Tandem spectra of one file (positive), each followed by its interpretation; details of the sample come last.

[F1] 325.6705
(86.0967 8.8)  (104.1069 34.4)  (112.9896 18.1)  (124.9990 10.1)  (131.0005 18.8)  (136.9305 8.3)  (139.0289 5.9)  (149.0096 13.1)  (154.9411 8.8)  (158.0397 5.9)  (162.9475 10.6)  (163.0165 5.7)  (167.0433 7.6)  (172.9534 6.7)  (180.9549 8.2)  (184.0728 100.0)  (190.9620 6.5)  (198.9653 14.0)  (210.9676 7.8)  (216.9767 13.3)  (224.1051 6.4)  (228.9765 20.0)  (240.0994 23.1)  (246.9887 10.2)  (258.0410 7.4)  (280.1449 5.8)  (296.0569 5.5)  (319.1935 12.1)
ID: Low-mass fragments fit 104.1069 C5H14NO+, 86.0967 C5H12N+. Possible markers: 104.1069 (choline). RT 409 s.

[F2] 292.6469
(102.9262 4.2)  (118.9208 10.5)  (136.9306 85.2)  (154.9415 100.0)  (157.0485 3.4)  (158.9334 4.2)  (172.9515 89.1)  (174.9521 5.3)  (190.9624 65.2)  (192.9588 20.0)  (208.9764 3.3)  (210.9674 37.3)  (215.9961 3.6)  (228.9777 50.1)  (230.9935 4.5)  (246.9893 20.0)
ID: Reads as inorganic or metal-containing ion. Estimated probability 0.80. RT 418 s.

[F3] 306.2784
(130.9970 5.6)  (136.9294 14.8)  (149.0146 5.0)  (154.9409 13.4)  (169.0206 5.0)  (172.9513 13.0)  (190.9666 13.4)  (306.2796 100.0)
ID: Tentative composition C20H36NO+. RT 393 s.

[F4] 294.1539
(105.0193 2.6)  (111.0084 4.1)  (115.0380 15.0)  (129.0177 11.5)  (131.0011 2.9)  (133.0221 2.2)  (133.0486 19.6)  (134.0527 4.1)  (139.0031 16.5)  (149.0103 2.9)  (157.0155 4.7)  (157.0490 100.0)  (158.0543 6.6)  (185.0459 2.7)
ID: [M+NH4]+ of C12H20O7, probably Triethyl citrate, CCOC(=O)CC(O)(CC(=O)OCC)C(=O)OCC. Likely class: Carboxylic acids and derivatives. Estimated probability 0.86. RT 291 s.
Candidates for C12H20O7 [M+NH4]+, with the chance of each: 0.86 Triethyl citrate, CCOC(=O)CC(O)(CC(=O)OCC)C(=O)OCC; 0.14 not listed
Peaks: 157.0490: C7H9O4+ (loss of C5H15NO3); 133.0486: C5H9O4+ (loss of C7H15NO3); 129.0177: C5H5O4+ (loss of C7H19NO3); 115.0380: C5H7O3+ (loss of C7H17NO4)

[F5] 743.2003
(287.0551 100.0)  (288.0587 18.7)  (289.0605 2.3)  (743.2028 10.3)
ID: Tentative composition C32H39O20+. Estimated probability 0.89. RT 167 s.
Peaks: 743.2028: C32H39O20+ precursor; 287.0551: C15H11O6+

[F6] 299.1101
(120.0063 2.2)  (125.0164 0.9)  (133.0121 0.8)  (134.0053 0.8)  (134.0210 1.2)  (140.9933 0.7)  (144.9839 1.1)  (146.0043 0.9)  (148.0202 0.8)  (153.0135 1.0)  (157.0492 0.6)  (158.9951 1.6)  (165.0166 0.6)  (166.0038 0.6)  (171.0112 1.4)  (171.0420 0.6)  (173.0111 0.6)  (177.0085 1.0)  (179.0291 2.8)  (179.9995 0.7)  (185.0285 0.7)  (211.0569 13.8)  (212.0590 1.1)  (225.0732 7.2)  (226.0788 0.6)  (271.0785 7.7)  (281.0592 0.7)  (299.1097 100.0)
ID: [M+Na]+ of C12H20O7; best candidate, uncertain: Triethyl citrate, CCOC(=O)CC(O)(CC(=O)OCC)C(=O)OCC. Likely class: Carboxylic acids and derivatives. Estimated probability 0.58. RT 287 s.
Candidates for C12H20O7 [M+Na]+, with the chance of each: 0.58 Triethyl citrate, CCOC(=O)CC(O)(CC(=O)OCC)C(=O)OCC; 0.42 not listed
Peaks: 299.1097: C12H20NaO7+ precursor; 271.0785: C10H16NaO7+ (loss of C2H4); 225.0732: C9H14NaO5+ (loss of C3H6O2); 211.0569: C8H12NaO5+ (loss of C4H8O2); 157.0492: C7H9O4+ (loss of C5H11NaO3); 133.0121: C4H5O5+ (loss of C8H15NaO2)

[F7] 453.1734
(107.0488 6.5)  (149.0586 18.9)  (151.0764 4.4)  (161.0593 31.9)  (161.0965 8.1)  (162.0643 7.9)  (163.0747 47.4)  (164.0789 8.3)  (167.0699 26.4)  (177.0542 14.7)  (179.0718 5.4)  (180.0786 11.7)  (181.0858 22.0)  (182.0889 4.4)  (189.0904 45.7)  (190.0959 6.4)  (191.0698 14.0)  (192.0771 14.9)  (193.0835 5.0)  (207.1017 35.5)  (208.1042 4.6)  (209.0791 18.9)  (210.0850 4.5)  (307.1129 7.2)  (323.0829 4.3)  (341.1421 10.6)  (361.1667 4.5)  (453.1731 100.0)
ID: Losses from the precursor: C6H10O4 to 307.1129. Ranked ion formulas (unconfirmed): C20H30NaO10+ 0.18. RT 216 s.

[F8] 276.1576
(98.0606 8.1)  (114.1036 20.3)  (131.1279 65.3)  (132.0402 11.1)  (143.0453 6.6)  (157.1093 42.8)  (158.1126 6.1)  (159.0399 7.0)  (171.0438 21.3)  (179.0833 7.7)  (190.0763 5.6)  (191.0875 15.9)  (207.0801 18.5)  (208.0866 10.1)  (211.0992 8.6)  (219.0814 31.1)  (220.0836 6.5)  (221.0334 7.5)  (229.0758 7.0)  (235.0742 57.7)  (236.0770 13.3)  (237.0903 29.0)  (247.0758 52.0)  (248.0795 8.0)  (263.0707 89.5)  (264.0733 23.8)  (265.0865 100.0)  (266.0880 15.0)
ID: Losses from the precursor: C6H10O5 to 114.1036. Low-mass fragments fit 131.1279 C5H15N4+, 98.0606 C5H8NO+. RT 211 s.

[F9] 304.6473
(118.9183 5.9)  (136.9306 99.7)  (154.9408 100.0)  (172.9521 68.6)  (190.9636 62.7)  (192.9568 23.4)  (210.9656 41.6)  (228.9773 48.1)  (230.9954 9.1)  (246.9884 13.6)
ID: Reads as inorganic or metal-containing ion. Estimated probability 0.80. RT 407 s.

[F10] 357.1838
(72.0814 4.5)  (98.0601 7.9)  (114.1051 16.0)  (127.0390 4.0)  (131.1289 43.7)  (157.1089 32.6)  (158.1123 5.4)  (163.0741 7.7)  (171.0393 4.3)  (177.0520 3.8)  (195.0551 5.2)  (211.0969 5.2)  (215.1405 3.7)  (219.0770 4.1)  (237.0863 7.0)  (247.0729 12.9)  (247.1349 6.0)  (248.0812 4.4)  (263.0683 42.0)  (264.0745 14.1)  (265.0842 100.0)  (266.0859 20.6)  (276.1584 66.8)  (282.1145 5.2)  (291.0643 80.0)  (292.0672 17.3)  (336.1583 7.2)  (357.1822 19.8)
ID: Low-mass fragments fit 131.1289 C5H15N4+, 98.0601 C5H8NO+. RT 191 s.

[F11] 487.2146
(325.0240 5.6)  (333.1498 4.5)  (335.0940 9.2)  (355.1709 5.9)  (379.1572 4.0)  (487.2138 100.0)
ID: Tentative composition C21H36NaO11+. Estimated probability 0.90. RT 230 s.
Candidates for C21H36O11 [M+Na]+, with the chance of each: 0.07 C=CC1(C)CCC(C(C)(C)OC2OC(COC3OCC(O)(CO)C3O)C(O)C(O)C2O)O1; 0.05 CC1(C)C2CC(OC3OC(CO)C(OC4OCC(O)(CO)C4O)C(O)C3O)C1(C)CC2O; 0.05 CC1(C)C2CC(OC3OC(COC4OCC(O)(CO)C4O)C(O)C(O)C3O)C1(C)CC2O; 0.83 not listed
Peaks: 487.2138: C21H36NaO11+ precursor; 355.1709: C16H28NaO7+ (loss of C5H8O4); 335.0940: C11H20NaO10+ (loss of C10H16O); 333.1498: C13H26NaO8+ (loss of C8H10O3)

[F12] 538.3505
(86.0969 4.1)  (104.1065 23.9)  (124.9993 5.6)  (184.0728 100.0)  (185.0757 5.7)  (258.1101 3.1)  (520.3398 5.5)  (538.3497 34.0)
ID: Probably LPC 18:1;O, C26H52NO8P, as [M+H]+. Estimated probability 0.90. RT 351 s.
Peaks: 538.3497: C26H53NO8P+ precursor; 520.3398: C26H51NO7P+ (loss of H2O); 184.0728: C5H15NO4P+; 124.9993: C2H6O4P+; 104.1065: C5H14NO+; 86.0969: C5H12N+

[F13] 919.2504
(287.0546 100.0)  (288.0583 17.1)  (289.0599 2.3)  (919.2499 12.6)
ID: [M]+ of C42H47O23; a weak lead is COc1cc(C=CC(=O)OCC2OC(Oc3cc4c(OC5OC(CO)C(O)C(O)C5O)cc(O)cc4[o+]c3-c3ccc(O)c(O)c3)C(OC3OCC(O)C(O)C3O)C(O)C2O)ccc1O or something close to it. Estimated probability 0.52. RT 199 s.
Candidates for C42H47O23 [M]+, with the chance of each: 0.14 COc1cc(C=CC(=O)OCC2OC(Oc3cc4c(OC5OC(CO)C(O)C(O)C5O)cc(O)cc4[o+]c3-c3ccc(O)c(O)c3)C(OC3OCC(O)C(O)C3O)C(O)C2O)ccc1O; 0.08 COc1cc(C=CC(=O)OCC2OC(OCC3OC(Oc4cc5c(O)cc(O)cc5[o+]c4-c4ccc(O)c(O)c4)C(OCC4OC(O)C(O)C4O)C(O)C3O)C(O)C(O)C2O)ccc1O; 0.07 Cyanidin 3-xylosyl(feruloylglucosyl)galactoside, COc1cc(C=CC(=O)OCC2OC(OCC3OC(Oc4cc5c(O)cc(O)cc5[o+]c4-c4ccc(O)c(O)c4)C(OC4OCC(O)C(O)C4O)C(O)C3O)C(O)C(O)C2O)ccc1O; 0.71 not listed
Peaks: 919.2499: C42H47O23+ precursor; 287.0546: C15H11O6+

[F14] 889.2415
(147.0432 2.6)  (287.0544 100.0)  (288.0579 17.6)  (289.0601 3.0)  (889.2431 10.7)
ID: Likely O=C(C=Cc1ccc(O)cc1)OCC1OC(Oc2cc3c(OC4OC(CO)C(O)C(O)C4O)cc(O)cc3[o+]c2-c2ccc(O)c(O)c2)C(OC2OCC(O)C(O)C2O)C(O)C1O or a close isomer (C41H45O22, [M]+). Likely class: Flavonoids. Estimated probability 0.85. RT 202 s.
Candidates for C41H45O22 [M]+, with the chance of each: 0.10 Cyanidin 3-[6-(6-p-coumarylglucosyl)-2-xylosylgalactoside], O=C(C=Cc1ccc(O)cc1)OCC1OC(OCC2OC(Oc3cc4c(O)cc(O)cc4[o+]c3-c3ccc(O)c(O)c3)C(OC3OCC(O)C(O)C3O)C(O)C2O)C(O)C(O)C1O; 0.05 O=C(C=Cc1ccc(O)cc1)OCC1OC(OCC2OC(Oc3cc4c(O)cc(O)cc4[o+]c3-c3ccc(O)c(O)c3)C(OCC3OC(O)C(O)C3O)C(O)C2O)C(O)C(O)C1O; 0.03 O=C(C=Cc1ccc(O)cc1)OCC1OC(Oc2cc3c(OC4OC(CO)C(O)C(O)C4O)cc(O)cc3[o+]c2-c2ccc(O)c(O)c2)C(OC2OCC(O)C(O)C2O)C(O)C1O; 0.82 not listed
Peaks: 889.2431: C41H45O22+ precursor; 287.0544: C15H11O6+

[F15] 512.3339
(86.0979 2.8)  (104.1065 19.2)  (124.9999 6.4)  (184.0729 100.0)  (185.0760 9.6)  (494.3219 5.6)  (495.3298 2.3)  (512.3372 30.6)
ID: A weak lead: LPC 16:0;O, C24H50NO8P, [M+H]+. Estimated probability 0.98. RT 336 s.
Peaks: 512.3372: C24H51NO8P+ precursor; 494.3219: C24H49NO7P+ (loss of H2O); 184.0729: C5H15NO4P+; 124.9999: C2H6O4P+; 104.1065: C5H14NO+

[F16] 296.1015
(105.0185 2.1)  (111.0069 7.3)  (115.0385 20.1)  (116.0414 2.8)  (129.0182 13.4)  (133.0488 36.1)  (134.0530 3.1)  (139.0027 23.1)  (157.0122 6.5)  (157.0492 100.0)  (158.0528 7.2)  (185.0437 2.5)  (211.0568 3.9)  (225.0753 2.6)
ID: Low-mass fragments fit 115.0385 C5H7O3+, 111.0069 C5H3O3+. RT 289 s.

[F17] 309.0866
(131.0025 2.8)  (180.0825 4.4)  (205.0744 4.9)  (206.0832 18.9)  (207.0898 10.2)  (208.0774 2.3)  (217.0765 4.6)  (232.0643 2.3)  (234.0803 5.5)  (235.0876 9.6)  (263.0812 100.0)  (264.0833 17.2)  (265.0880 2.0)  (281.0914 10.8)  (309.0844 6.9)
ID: [M+H]+ of C17H12N2O4, probably Flazin, O=C(O)c1cc2c([nH]c3ccccc32)c(-c2ccc(CO)o2)n1. Likely class: Harmala alkaloids. Estimated probability 0.81. RT 273 s.
Candidates for C17H12N2O4 [M+H]+, with the chance of each: 0.81 Flazin, O=C(O)c1cc2c([nH]c3ccccc32)c(-c2ccc(CO)o2)n1; 0.19 not listed
Peaks: 309.0844: C17H13N2O4+ precursor; 281.0914: C16H13N2O3+ (loss of CO); 263.0812: C16H11N2O2+ (loss of CH2O2); 217.0765: C15H9N2+ (loss of C2H4O4); 206.0832: C14H10N2+•; 205.0744: C14H9N2+ (loss of C3H4O4)

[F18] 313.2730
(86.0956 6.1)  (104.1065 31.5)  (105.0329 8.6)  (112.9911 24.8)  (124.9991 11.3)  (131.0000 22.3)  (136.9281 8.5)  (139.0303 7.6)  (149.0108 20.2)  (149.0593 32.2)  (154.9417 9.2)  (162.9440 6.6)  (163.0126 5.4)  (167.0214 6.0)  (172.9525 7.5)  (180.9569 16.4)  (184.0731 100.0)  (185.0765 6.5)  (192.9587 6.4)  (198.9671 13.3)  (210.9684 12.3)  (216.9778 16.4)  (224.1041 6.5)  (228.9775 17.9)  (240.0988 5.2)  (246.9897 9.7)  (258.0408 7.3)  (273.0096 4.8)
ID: Low-mass fragments fit 104.1065 C5H14NO+, 86.0956 C5H12N+. Possible markers: 104.1065 (choline). RT 420 s.

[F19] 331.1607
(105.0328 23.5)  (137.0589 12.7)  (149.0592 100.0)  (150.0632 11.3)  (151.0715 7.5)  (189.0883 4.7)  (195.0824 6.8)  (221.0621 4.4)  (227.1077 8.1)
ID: Ranked ion formulas (unconfirmed): C13H23N4O6+ 0.24. RT 228 s.

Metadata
Source given for the study: food metagenome
Acquired on: maXis
Study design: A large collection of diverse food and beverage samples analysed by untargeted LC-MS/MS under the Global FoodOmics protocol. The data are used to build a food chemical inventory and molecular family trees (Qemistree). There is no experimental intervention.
Method: dilution 1x
Material: Good Belly Probiotic Juice
Dataset: GFOP - subsets - Qemistree
